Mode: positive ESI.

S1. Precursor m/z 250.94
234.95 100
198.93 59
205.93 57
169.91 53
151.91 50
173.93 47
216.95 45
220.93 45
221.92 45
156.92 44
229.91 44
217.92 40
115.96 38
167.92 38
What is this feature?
Likely inorganic or metal-containing ion. Eluted at 13.9 min.

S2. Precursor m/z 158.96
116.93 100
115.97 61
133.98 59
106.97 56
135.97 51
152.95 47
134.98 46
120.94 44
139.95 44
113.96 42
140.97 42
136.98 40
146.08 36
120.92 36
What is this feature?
Likely inorganic or metal-containing ion. Eluted at 14.0 min.

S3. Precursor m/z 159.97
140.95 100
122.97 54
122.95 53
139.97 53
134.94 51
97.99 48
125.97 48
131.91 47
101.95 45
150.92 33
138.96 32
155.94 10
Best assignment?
Likely inorganic or metal-containing ion. Eluted at 14.0 min.

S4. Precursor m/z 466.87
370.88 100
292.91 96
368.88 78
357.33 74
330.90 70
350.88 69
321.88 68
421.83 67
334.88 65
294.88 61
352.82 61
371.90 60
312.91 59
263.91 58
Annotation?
Likely inorganic or metal-containing ion. Eluted at 14.0 min.

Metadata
Species: Homo sapiens
Acquired on: maXis
Study design: Longitudinal sputum samples from a single cystic fibrosis patient over about four years, covering four pulmonary exacerbation events. The study asks whether lipids and other metabolites track exacerbation, treatment and stable states in this individual.
Material: sputum
Extract: ethyl acetate then methanol
Method: maXis qTOF, positive mode
Clinical group: cystic fibrosis
Study: 4y longitudinal
Repository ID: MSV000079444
